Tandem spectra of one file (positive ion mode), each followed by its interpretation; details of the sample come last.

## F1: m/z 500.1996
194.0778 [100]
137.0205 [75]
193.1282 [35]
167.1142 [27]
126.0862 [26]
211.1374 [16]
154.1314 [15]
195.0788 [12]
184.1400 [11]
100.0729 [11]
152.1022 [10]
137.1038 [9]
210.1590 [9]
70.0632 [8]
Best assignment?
Ion formula probably C25H30N3O8+. This ion alone may not settle the call. Eluted at 80 s.

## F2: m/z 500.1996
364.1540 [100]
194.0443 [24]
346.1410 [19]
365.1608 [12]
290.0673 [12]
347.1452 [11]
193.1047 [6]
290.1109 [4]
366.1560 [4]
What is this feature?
Ion formula probably C25H30N3O8+. This ion alone may not settle the call. Eluted at 81 s.

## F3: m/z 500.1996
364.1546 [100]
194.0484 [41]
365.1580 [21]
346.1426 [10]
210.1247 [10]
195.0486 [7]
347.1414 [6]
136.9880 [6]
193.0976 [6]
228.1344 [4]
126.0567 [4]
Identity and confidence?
Ion formula probably C25H30N3O8+. This ion alone may not settle the call. Eluted at 81 s.

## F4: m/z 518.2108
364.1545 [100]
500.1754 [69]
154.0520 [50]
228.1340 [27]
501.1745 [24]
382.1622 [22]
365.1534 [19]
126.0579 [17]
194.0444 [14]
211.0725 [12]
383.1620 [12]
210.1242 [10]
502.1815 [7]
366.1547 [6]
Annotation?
Ion C25H32N3O9+, likely [M+H]+ of C25H31N3O9; structure open. This scan alone may not settle the call. Eluted at 81 s.
Ranked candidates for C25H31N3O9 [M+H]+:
- O=C(O)CCC(=O)N(CCCCNC(=O)c1cccc(O)c1O)CCCNC(=O)c1cccc(O)c1O (0.13)
- none of these (0.87)

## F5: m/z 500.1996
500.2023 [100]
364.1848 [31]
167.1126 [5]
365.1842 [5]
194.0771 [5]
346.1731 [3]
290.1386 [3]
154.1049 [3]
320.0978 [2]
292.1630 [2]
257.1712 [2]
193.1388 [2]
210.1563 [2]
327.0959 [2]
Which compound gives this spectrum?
Ion formula probably C25H30N3O8+. This ion alone may not settle the call. Eluted at 82 s.

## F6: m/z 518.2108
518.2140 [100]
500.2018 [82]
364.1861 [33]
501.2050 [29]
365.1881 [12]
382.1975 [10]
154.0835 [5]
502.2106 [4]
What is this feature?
Precursor loses H2O to 500.2018. Ion C25H32N3O9+, likely [M+H]+ of C25H31N3O9; structure open. This scan alone may not settle the call. Eluted at 83 s.
Ranked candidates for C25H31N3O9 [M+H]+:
- O=C(O)CCC(=O)N(CCCCNC(=O)c1cccc(O)c1O)CCCNC(=O)c1cccc(O)c1O (0.13)
- none of these (0.87)

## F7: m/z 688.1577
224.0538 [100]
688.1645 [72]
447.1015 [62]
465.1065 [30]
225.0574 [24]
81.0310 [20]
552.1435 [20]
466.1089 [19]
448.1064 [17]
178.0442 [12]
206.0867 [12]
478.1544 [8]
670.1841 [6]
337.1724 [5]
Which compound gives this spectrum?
Tentatively apo-Enterobactin, O=C(NC(COC(=O)C(COC(=O)C(CO)NC(=O)c1cccc(O)c1O)NC(=O)c1cccc(O)c1O)C(=O)O)c1cccc(O)c1O (C30H29N3O16, [M+H]+). Eluted at 84 s.
Ranked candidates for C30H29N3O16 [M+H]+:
- apo-Enterobactin, O=C(NC(COC(=O)C(COC(=O)C(CO)NC(=O)c1cccc(O)c1O)NC(=O)c1cccc(O)c1O)C(=O)O)c1cccc(O)c1O (0.56)
- none of these (0.44)

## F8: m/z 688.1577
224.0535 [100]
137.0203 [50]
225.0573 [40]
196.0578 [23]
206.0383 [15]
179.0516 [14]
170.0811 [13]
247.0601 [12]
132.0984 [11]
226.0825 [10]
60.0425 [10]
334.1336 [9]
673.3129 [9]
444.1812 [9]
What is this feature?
Ion C30H30N3O16+, likely [M+H]+ of C30H29N3O16; structure open. Class: Peptidomimetics. Eluted at 84 s.
Ranked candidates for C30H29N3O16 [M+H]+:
- apo-Enterobactin, O=C(NC(COC(=O)C(COC(=O)C(CO)NC(=O)c1cccc(O)c1O)NC(=O)c1cccc(O)c1O)C(=O)O)c1cccc(O)c1O (0.48)
- O=C(NC(CO)C(=O)OCC(NC(=O)c1cccc(O)c1O)C(=O)OC(=O)C(CO)NC(=O)c1cccc(O)c1O)c1cccc(O)c1O (0.10)
- O=C(NC(CO)C(=O)N(C(=O)c1cccc(O)c1O)C(CO)C(=O)N(C(=O)c1cccc(O)c1O)C(CO)C(=O)O)c1cccc(O)c1O (0.04)
- none of these (0.38)

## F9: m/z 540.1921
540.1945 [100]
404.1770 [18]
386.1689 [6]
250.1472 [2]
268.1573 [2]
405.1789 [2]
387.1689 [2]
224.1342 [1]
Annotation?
Ion C25H31N3NaO9+, likely [M+Na]+ of C25H31N3O9; structure open. This ion alone may not settle the call. Eluted at 85 s.

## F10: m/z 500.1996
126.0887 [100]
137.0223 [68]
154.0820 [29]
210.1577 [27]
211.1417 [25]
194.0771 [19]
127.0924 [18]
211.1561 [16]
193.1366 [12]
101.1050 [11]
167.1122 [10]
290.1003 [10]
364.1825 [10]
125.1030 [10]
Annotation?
Ion formula probably C25H30N3O8+. This ion alone may not settle the call. Eluted at 86 s.

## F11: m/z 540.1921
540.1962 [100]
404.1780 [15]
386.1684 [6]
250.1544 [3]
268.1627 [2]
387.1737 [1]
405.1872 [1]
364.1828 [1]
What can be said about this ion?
Ion C25H31N3NaO9+, likely [M+Na]+ of C25H31N3O9; structure open. This ion alone may not settle the call. Eluted at 87 s.

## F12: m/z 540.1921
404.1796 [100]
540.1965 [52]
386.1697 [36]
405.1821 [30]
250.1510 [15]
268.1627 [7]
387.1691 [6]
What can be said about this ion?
Ion C25H31N3NaO9+, likely [M+Na]+ of C25H31N3O9; structure open. This ion alone may not settle the call. Eluted at 87 s.

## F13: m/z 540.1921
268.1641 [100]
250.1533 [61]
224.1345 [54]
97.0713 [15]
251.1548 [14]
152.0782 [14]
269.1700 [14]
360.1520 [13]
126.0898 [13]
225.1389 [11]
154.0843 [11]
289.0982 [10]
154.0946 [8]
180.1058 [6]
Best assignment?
Ion formula probably C25H31N3NaO9+. This ion alone may not settle the call. Eluted at 87 s.

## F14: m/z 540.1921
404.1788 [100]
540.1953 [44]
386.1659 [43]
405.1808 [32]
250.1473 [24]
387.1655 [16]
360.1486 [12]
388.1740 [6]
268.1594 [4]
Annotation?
Ion C25H31N3NaO9+, likely [M+Na]+ of C25H31N3O9; structure open. This ion alone may not settle the call. Eluted at 88 s.

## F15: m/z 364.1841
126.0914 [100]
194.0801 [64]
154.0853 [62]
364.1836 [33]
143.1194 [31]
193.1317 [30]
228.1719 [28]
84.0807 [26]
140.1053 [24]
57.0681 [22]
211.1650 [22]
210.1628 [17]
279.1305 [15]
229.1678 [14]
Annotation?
Low-mass fragments fit 84.0807 C5H10N+, 57.0681 C4H9+. Tentative formulas, best first: C18H26N3O5+ (82% of fragment height). Eluted at 88 s.

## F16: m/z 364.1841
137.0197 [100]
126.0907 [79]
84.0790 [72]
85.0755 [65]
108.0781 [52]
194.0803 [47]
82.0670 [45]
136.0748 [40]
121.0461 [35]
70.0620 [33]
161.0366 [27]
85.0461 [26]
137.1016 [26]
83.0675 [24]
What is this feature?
Low-mass fragments fit 85.0755 C4H9N2+, 84.0790 C5H10N+. Eluted at 88 s.

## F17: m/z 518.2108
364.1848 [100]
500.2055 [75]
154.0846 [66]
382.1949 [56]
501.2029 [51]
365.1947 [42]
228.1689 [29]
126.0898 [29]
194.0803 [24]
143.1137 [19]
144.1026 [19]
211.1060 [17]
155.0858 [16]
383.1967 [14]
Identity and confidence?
Ion C25H32N3O9+, likely [M+H]+ of C25H31N3O9; structure open. Eluted at 89 s.
Ranked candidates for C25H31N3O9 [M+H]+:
- O=C(O)CCC(=O)N(CCCCNC(=O)c1cccc(O)c1O)CCCNC(=O)c1cccc(O)c1O (0.21)
- none of these (0.79)

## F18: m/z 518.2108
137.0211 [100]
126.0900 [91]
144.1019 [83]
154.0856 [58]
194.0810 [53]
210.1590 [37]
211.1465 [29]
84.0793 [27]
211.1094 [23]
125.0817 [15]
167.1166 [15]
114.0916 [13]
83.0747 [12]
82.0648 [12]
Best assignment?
Ion C25H32N3O9+, likely [M+H]+ of C25H31N3O9; structure open. This scan alone may not settle the call. Eluted at 90 s.
Ranked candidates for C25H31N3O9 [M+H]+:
- O=C(O)CCC(=O)N(CCCCNC(=O)c1cccc(O)c1O)CCCNC(=O)c1cccc(O)c1O (0.13)
- none of these (0.87)

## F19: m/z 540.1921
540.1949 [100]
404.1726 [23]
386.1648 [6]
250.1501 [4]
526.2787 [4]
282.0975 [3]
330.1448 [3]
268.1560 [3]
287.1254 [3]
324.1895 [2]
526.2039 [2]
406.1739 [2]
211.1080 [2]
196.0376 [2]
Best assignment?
Ion C25H31N3NaO9+, likely [M+Na]+ of C25H31N3O9; structure open. This ion alone may not settle the call. Eluted at 90 s.

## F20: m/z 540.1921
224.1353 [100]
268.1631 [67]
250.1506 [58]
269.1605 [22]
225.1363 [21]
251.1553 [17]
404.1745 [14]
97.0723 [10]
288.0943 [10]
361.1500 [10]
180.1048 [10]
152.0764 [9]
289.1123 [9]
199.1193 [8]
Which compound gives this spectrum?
Ion C25H31N3NaO9+, likely [M+Na]+ of C25H31N3O9; structure open. This ion alone may not settle the call. Eluted at 90 s.

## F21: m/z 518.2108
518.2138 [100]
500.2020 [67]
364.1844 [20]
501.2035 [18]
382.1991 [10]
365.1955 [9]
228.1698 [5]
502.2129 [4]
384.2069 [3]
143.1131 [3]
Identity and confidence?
Precursor loses H2O to 500.2020. Ion C25H32N3O9+, likely [M+H]+ of C25H31N3O9; structure open. This scan alone may not settle the call. Eluted at 92 s.
Ranked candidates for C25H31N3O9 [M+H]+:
- O=C(O)CCC(=O)N(CCCCNC(=O)c1cccc(O)c1O)CCCNC(=O)c1cccc(O)c1O (0.13)
- none of these (0.87)

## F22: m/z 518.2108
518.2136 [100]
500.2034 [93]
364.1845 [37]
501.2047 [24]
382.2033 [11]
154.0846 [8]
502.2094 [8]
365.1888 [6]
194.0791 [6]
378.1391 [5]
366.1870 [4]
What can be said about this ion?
Precursor loses H2O to 500.2034. Ion C25H32N3O9+, likely [M+H]+ of C25H31N3O9; structure open. This scan alone may not settle the call. Eluted at 94 s.
Ranked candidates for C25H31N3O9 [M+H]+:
- O=C(O)CCC(=O)N(CCCCNC(=O)c1cccc(O)c1O)CCCNC(=O)c1cccc(O)c1O (0.13)
- none of these (0.87)

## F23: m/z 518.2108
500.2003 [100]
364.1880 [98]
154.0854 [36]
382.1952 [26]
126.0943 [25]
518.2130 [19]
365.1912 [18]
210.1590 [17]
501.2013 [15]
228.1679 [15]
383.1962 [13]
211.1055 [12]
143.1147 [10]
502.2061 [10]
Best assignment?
Precursor loses H2O to 500.2003. Ion C25H32N3O9+, likely [M+H]+ of C25H31N3O9; structure open. Eluted at 94 s.
Ranked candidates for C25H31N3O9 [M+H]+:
- O=C(O)CCC(=O)N(CCCCNC(=O)c1cccc(O)c1O)CCCNC(=O)c1cccc(O)c1O (0.21)
- none of these (0.79)

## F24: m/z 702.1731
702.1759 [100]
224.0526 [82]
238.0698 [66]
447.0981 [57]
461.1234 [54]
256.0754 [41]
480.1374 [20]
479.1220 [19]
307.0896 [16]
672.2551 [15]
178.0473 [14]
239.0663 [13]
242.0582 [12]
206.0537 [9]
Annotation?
Composition C31H32N3O16+; not identified further. This scan alone may not settle the call. Eluted at 94 s.

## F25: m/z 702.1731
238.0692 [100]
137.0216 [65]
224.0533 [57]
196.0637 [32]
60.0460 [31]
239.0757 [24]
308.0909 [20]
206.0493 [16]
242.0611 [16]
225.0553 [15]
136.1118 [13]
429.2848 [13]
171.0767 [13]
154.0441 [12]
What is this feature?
Ion formula probably C31H32N3O16+. Eluted at 94 s.
Ranked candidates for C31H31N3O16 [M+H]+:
- COC(=O)C(COC(=O)C(COC(=O)C(CO)NC(=O)c1cccc(O)c1O)NC(=O)c1cccc(O)c1O)NC(=O)c1cccc(O)c1O (in silico) (0.11)
- none of these (0.89)

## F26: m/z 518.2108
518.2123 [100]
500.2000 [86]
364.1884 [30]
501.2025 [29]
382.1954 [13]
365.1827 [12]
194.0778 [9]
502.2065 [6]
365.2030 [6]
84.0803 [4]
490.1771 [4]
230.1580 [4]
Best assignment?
Precursor loses H2O to 500.2000. Ion C25H32N3O9+, likely [M+H]+ of C25H31N3O9; structure open. This scan alone may not settle the call. Eluted at 95 s.
Ranked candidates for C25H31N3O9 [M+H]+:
- O=C(O)CCC(=O)N(CCCCNC(=O)c1cccc(O)c1O)CCCNC(=O)c1cccc(O)c1O (0.13)
- none of these (0.87)

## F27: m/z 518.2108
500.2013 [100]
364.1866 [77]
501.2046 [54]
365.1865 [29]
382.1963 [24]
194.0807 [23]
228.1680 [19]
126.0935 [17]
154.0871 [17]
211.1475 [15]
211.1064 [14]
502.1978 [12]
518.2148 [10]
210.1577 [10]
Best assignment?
Precursor loses H2O to 500.2013. Ion C25H32N3O9+, likely [M+H]+ of C25H31N3O9; structure open. This scan alone may not settle the call. Eluted at 95 s.
Ranked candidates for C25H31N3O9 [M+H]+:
- O=C(O)CCC(=O)N(CCCCNC(=O)c1cccc(O)c1O)CCCNC(=O)c1cccc(O)c1O (0.13)
- none of these (0.87)

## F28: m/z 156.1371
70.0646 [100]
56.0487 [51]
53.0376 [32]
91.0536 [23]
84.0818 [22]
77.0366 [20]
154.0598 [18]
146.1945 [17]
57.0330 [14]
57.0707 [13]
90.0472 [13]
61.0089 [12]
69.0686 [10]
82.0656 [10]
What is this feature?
Ion C9H18NO+, likely [M+H]+ of C9H17NO; structure open. Eluted at 98 s.

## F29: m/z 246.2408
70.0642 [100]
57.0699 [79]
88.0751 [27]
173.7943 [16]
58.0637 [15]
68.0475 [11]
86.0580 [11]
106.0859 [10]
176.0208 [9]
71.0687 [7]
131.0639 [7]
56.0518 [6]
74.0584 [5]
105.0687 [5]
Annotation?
Composition C14H32NO2+; not identified further. This scan alone may not settle the call. Eluted at 100 s.
Ranked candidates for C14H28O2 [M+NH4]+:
- Ethyl dodecanoate, CCCCCCCCCCCC(=O)OCC (0.30)
- Hexyl octanoate, CCCCCCCC(=O)OCCCCCC (0.06)
- Heptyl heptanoate, CCCCCCCOC(=O)CCCCCC (0.03)
- none of these (0.61)

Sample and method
Source: Antarctic bacteria
Acquired on: Agilent QTOF
Preparation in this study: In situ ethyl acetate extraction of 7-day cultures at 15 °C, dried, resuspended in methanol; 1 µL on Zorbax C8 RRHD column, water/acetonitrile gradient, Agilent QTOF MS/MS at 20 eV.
Medium: R2YE
Treatment: sodium nitroprusside (SNP)
Project: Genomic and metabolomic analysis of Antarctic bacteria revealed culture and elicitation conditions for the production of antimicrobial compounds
Tags: Metabolome, Antarctic, Bacteria
